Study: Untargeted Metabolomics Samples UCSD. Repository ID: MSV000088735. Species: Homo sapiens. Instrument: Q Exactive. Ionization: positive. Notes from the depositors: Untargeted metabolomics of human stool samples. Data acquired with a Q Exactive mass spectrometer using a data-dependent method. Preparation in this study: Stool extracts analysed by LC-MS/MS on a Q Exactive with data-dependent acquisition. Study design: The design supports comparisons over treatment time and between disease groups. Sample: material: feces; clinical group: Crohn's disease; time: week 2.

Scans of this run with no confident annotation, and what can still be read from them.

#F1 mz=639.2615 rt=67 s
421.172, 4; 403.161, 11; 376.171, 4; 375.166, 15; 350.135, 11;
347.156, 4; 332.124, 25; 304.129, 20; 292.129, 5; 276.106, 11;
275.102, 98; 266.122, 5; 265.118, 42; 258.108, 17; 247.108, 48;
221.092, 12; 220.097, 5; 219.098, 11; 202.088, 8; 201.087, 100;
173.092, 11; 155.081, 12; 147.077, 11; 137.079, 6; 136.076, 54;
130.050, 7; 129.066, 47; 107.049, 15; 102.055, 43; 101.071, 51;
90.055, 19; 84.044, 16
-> Fragments with one fitting formula: 173.092 C7H13N2O3+, 155.081 C7H11N2O2+, 147.077 C5H11N2O3+, 136.076 C8H10NO+, 130.050 C5H8NO3+, 129.066 C5H9N2O2+, 107.049 C7H7O+, 102.055 C4H8NO2+, 101.071 C4H9N2O+, 90.055 C3H8NO2+, 84.044 C4H6NO+. Possible markers: 136.076 (tyrosine immonium), 84.044 (glutamate or glutamine fragment). No formula scored well. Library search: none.

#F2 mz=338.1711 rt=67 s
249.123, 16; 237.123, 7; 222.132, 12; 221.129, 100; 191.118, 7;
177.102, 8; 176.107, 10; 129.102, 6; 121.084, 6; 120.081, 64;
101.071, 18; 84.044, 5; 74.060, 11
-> Tentatively Thr-Phe-Ala, CC(NC(=O)C(Cc1ccccc1)NC(=O)C(N)C(C)O)C(=O)O or a related isomer (C16H23N3O5, [M+H]+).
Ranked candidates for C16H23N3O5 [M+H]+: 64% Thr-Phe-Ala, CC(NC(=O)C(Cc1ccccc1)NC(=O)C(N)C(C)O)C(=O)O | 36% none of these
Assigned peaks: m/z 74.060 C3H8NO+ | m/z 84.044 C4H6NO+ | m/z 101.071 C4H9N2O+ | m/z 120.081 C8H10N+ | m/z 129.102 C6H13N2O+ | m/z 176.107 C11H14NO+ (C5H10N2O4 lost) | m/z 177.102 C10H13N2O+ (C6H11NO4 lost) | m/z 191.118 C11H15N2O+ (C5H9NO4 lost) | m/z 221.129 C12H17N2O2+ (C4H7NO3 lost) | m/z 237.123 C12H17N2O3+ (C4H7NO2 lost) | m/z 249.123 C13H17N2O3+ (C3H7NO2 lost)

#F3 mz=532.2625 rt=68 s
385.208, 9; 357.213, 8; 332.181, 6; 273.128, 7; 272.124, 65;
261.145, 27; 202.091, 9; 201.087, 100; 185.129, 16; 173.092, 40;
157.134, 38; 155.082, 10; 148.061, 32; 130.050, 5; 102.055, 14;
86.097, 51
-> Likely formula C22H37N5O10 ([M+H]+, ion C22H38N5O10+).
Assigned peaks: m/z 86.097 C5H12N+ | m/z 102.055 C4H8NO2+ | m/z 130.050 C5H8NO3+ | m/z 148.061 C5H10NO4+ | m/z 155.082 C7H11N2O2+ | m/z 157.134 C8H17N2O+ | m/z 173.092 C7H13N2O3+ | m/z 185.129 C9H17N2O2+ | m/z 201.087 C8H13N2O4+ | m/z 261.145 C11H21N2O5+ | m/z 272.124 C11H18N3O5+ | m/z 332.181 C14H26N3O6+

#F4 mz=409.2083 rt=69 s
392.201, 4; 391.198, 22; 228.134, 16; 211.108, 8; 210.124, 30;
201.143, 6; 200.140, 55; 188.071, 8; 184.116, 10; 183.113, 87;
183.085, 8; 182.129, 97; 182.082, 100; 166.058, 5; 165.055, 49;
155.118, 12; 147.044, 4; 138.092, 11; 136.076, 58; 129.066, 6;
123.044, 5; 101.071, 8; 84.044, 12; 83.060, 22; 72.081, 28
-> [M+H]+ of C19H28N4O6; probably Gln-Val-Tyr, CC(C)C(NC(=O)C(N)CCC(N)=O)C(=O)NC(Cc1ccc(O)cc1)C(=O)O or a near isomer.
Ranked candidates for C19H28N4O6 [M+H]+: 73% Gln-Val-Tyr, CC(C)C(NC(=O)C(N)CCC(N)=O)C(=O)NC(Cc1ccc(O)cc1)C(=O)O | 27% none of these
Assigned peaks: m/z 72.081 C4H10N+ | m/z 83.060 C4H7N2+ | m/z 84.044 C4H6NO+ | m/z 101.071 C4H9N2O+ | m/z 123.044 C7H7O2+ | m/z 129.066 C5H9N2O2+ | m/z 136.076 C8H10NO+ | m/z 138.092 C8H12NO+ | m/z 147.044 C9H7O2+ | m/z 155.118 C8H15N2O+ | m/z 165.055 C9H9O3+ | m/z 182.082 C9H12NO3+ | m/z 182.129 C9H16N3O+ | m/z 183.113 C9H15N2O2+ | m/z 188.071 C11H10NO2+ | m/z 200.140 C9H18N3O2+ | m/z 210.124 C10H16N3O2+ (C9H13NO4 lost) | m/z 211.108 C10H15N2O3+ (C9H14N2O3 lost) | m/z 228.134 C10H18N3O3+ (C9H11NO3 lost) | m/z 391.198 C19H27N4O5+ (H2O lost)

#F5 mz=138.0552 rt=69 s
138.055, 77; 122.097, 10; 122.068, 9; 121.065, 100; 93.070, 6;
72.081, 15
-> Tentative composition C7H8NO2+. Some main peaks are unassigned, so the spectrum may be mixed.

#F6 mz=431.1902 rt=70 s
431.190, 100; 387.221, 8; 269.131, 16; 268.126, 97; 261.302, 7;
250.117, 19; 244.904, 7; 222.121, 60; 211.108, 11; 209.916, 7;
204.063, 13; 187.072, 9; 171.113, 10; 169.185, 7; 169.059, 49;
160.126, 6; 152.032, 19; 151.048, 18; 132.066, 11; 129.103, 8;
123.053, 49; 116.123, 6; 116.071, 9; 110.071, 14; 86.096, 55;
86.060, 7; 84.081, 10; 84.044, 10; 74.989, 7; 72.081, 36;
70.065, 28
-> Tentatively Gln-Val-Tyr, CC(C)C(NC(=O)C(N)CCC(N)=O)C(=O)NC(Cc1ccc(O)cc1)C(=O)O or a related isomer (C19H28N4O6, [M+Na]+). Another ion of the same compound would help confirm this.
Assigned peaks: m/z 70.065 C4H8N+ | m/z 72.081 C4H10N+ | m/z 84.044 C4H6NO+ | m/z 84.081 C5H10N+ | m/z 86.060 C4H8NO+ | m/z 86.096 C5H12N+ | m/z 110.071 C5H8N3+ | m/z 116.071 C5H10NO2+ | m/z 123.053 C4H8N2NaO+ | m/z 129.103 C6H13N2O+ | m/z 132.066 C5H10NO3+ | m/z 151.048 C5H8N2NaO2+ | m/z 152.032 C5H7NNaO3+ | m/z 169.059 C5H10N2NaO3+ | m/z 171.113 C8H15N2O2+ | m/z 187.072 C7H11N2O4+ | m/z 204.063 C9H11NNaO3+ | m/z 211.108 C10H15N2O3+ | m/z 222.121 C9H17N3NaO2+ | m/z 250.117 C10H17N3NaO3+ (C9H11NO3 lost) | m/z 268.126 C10H19N3NaO4+ (C9H9NO2 lost) | m/z 431.190 C19H28N4NaO6+ (precursor)

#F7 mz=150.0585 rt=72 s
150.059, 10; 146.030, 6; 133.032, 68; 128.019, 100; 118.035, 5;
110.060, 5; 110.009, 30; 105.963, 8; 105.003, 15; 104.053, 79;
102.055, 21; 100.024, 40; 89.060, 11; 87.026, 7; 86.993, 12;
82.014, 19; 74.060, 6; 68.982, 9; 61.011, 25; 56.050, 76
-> Composition C5H12NO2S+; not identified further. Likely class: Carboxylic acids and derivatives. Possibly formed in the source.
Assigned peaks: m/z 56.050 C3H6N+ (C2H6O2S lost) | m/z 61.011 C2H5S+ (C3H7NO2 lost) | m/z 74.060 C3H8NO+ (C2H4OS lost) | m/z 87.026 C4H7S+ (CH5NO2 lost) | m/z 89.060 C4H9O2+ (CH3NS lost) | m/z 102.055 C4H8NO2+ (CH4S lost) | m/z 104.053 C4H10NS+ (CH2O2 lost) | m/z 133.032 C5H9O2S+ (NH3 lost) | m/z 150.059 C5H12NO2S+ (precursor)

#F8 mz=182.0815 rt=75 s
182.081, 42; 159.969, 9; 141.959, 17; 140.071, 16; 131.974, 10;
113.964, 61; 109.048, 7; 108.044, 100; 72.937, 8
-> Tentatively N-(4-hydroxy-3-methoxyphenyl)acetamide, COc1cc(NC(C)=O)ccc1O or a related isomer (C9H11NO3, [M+H]+).
Ranked candidates for C9H11NO3 [M+H]+: 30% N-(4-hydroxy-3-methoxyphenyl)acetamide, COc1cc(NC(C)=O)ccc1O | 70% none of these
Assigned peaks: m/z 108.044 C6H6NO+ (C3H6O2 lost) | m/z 140.071 C7H10NO2+ (C2H2O lost) | m/z 182.081 C9H12NO3+ (precursor)

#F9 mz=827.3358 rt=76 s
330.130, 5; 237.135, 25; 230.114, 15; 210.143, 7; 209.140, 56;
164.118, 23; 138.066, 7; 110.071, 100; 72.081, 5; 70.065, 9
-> Fragments with one fitting formula: 164.118 C9H14N3+, 138.066 C6H8N3O+, 110.071 C5H8N3+, 72.081 C4H10N+, 70.065 C4H8N+. Possible markers: 110.071 (histidine immonium). No formula scored well. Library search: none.

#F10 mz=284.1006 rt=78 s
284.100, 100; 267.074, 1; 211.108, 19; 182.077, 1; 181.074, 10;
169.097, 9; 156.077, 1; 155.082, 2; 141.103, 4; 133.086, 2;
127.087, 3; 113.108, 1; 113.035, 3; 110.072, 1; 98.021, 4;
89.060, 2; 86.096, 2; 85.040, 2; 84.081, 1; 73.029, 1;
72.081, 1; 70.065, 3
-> Tentative composition C13H15N3NaO3+.
Ranked candidates for C13H15N3O3 [M+Na]+: 14% Glycyl-tryptophan, NCC(=O)NC(Cc1c[nH]c2ccccc12)C(=O)O | 4% Trp-gly, NC(Cc1c[nH]c2ccccc12)C(=O)NCC(=O)O | 82% none of these
Assigned peaks: m/z 70.065 C4H8N+ | m/z 72.081 C4H10N+ | m/z 73.029 C3H5O2+ | m/z 84.081 C5H10N+ | m/z 85.040 C3H5N2O+ (C10H10NNaO2 lost) | m/z 86.096 C5H12N+ (C8H3N2NaO3 lost) | m/z 98.021 C2H5NNaO2+ (C11H10N2O lost) | m/z 110.072 C5H8N3+ (C8H7NaO3 lost) | m/z 113.035 C4H5N2O2+ (C9H10NNaO lost) | m/z 127.087 C6H11N2O+ (C7H4NNaO2 lost) | m/z 141.103 C7H13N2O+ (C6H2NNaO2 lost) | m/z 155.082 C7H11N2O2+ (C6H4NNaO lost) | m/z 156.077 C6H10N3O2+ (C7H5NaO lost) | m/z 169.097 C8H13N2O2+ (C5H2NNaO lost) | m/z 181.074 C10H10N2Na+ (C3H5NO3 lost) | m/z 267.074 C13H12N2NaO3+ (NH3 lost) | m/z 284.100 C13H15N3NaO3+ (precursor)

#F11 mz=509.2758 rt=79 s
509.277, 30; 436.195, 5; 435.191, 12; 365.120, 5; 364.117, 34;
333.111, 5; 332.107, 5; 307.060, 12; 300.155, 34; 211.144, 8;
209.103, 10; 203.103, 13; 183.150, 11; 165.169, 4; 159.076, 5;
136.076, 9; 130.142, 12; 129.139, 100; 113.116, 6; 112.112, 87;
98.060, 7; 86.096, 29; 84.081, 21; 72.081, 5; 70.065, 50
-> Fragments with one fitting formula: 136.076 C8H10NO+, 129.139 C7H17N2+, 112.112 C7H14N+, 98.060 C5H8NO+, 86.096 C5H12N+, 84.081 C5H10N+, 72.081 C4H10N+, 70.065 C4H8N+. Possible markers: 86.096 (leucine or isoleucine immonium), 84.081 (lysine or pipecolate immonium), 70.065 (proline immonium). Ranked ion formulas (unconfirmed): C28H37N4O5+ (score 0.18, explains 91%). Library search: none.

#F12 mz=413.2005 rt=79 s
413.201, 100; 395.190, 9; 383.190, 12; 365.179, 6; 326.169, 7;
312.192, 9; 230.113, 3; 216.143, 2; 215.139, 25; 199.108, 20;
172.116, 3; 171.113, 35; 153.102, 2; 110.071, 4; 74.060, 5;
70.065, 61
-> Likely formula C16H30N4O7 ([M+Na]+, ion C16H30N4NaO7+). Another ion of the same compound would help confirm this.
Assigned peaks: m/z 70.065 C4H8N+ | m/z 74.060 C3H8NO+ | m/z 110.071 C5H8N3+ | m/z 153.102 C8H13N2O+ | m/z 171.113 C8H15N2O2+ | m/z 199.108 C9H15N2O3+ | m/z 215.139 C10H19N2O3+ (C6H11N2NaO4 lost) | m/z 230.113 C9H16N3O4+ (C7H14NNaO3 lost) | m/z 312.192 C15H26N3O4+ (CH4NNaO3 lost) | m/z 326.169 C13H25N3NaO5+ (C3H5NO2 lost) | m/z 365.179 C15H26N4NaO5+ (CH4O2 lost) | m/z 383.190 C15H28N4NaO6+ (CH2O lost) | m/z 395.190 C16H28N4NaO6+ (H2O lost) | m/z 413.201 C16H30N4NaO7+ (precursor)

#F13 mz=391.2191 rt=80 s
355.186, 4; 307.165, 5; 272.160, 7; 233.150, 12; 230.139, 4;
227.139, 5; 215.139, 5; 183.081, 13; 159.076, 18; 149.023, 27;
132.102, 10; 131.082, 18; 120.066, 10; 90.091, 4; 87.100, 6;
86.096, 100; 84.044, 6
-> Likely formula C16H30N4O7 ([M+H]+, ion C16H31N4O7+).
Assigned peaks: m/z 84.044 C4H6NO+ | m/z 86.096 C5H12N+ | m/z 90.091 C4H12NO+ | m/z 120.066 C4H10NO3+ | m/z 131.082 C5H11N2O2+ | m/z 132.102 C6H14NO2+ | m/z 149.023 C8H5O3+ | m/z 159.076 C6H11N2O3+ | m/z 183.081 C13H11O+ | m/z 215.139 C10H19N2O3+ (C6H12N2O4 lost) | m/z 227.139 C11H19N2O3+ (C5H12N2O4 lost) | m/z 230.139 C11H20NO4+ (C5H11N3O3 lost) | m/z 233.150 C10H21N2O4+ (C6H10N2O3 lost) | m/z 272.160 C12H22N3O4+ (C4H9NO3 lost)

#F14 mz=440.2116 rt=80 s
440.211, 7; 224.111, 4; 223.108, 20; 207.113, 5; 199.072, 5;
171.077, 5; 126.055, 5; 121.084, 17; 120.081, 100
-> Likely formula C17H31N5O7 ([M+Na]+, ion C17H31N5NaO7+). Another ion of the same compound would help confirm this.
Assigned peaks: m/z 120.081 C8H10N+ | m/z 126.055 C6H8NO2+ | m/z 171.077 C7H11N2O3+ | m/z 199.072 C8H11N2O4+ | m/z 207.113 C11H15N2O2+ | m/z 223.108 C11H15N2O3+ | m/z 440.211 C17H31N5NaO7+ (precursor)

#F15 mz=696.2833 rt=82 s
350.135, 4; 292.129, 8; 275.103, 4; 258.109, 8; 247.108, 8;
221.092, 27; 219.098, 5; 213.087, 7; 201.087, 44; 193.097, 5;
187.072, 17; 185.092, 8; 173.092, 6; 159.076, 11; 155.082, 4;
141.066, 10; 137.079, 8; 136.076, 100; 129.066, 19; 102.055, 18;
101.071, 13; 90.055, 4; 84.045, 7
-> Fragments with one fitting formula: 173.092 C7H13N2O3+, 159.076 C6H11N2O3+, 141.066 C6H9N2O2+, 136.076 C8H10NO+, 129.066 C5H9N2O2+, 102.055 C4H8NO2+, 101.071 C4H9N2O+, 84.045 C4H6NO+. Possible markers: 136.076 (tyrosine immonium). Ranked ion formulas (unconfirmed): C28H46N3O17+ (score 0.11, explains 100%). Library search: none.

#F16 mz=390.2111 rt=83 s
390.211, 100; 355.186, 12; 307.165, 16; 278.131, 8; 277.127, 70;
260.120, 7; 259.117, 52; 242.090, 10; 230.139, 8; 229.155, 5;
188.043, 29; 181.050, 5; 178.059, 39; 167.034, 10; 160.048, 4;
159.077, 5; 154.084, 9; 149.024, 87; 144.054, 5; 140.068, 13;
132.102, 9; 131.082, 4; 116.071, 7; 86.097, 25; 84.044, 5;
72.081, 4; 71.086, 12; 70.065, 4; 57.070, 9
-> Tentatively CCC(C)C(N)C(=O)NC(Cc1cnc[nH]1)C(=O)NC(C(=O)O)C(C)C or a related isomer (C17H29N5O4, [M+Na]+).
Assigned peaks: m/z 57.070 C4H9+ | m/z 70.065 C4H8N+ | m/z 71.086 C5H11+ | m/z 72.081 C4H10N+ | m/z 84.044 C4H6NO+ | m/z 86.097 C5H12N+ | m/z 116.071 C5H10NO2+ | m/z 131.082 C5H11N2O2+ | m/z 132.102 C6H14NO2+ | m/z 140.068 C5H11NNaO2+ | m/z 144.054 C6H7N3Na+ | m/z 149.024 C8H5O3+ | m/z 154.084 C6H13NNaO2+ | m/z 159.077 C6H11N2O3+ | m/z 160.048 C6H7N3NaO+ | m/z 178.059 C6H9N3NaO2+ | m/z 188.043 C7H7N3NaO2+ | m/z 229.155 C11H21N2O3+ (C6H8N3NaO lost) | m/z 242.090 C11H13N3NaO2+ (C6H16N2O2 lost) | m/z 259.117 C11H16N4NaO2+ (C6H13NO2 lost) | m/z 277.127 C11H18N4NaO3+ (C6H11NO lost) | m/z 307.165 C16H23N2O4+ (CH6N3Na lost) | m/z 390.211 C17H29N5NaO4+ (precursor)
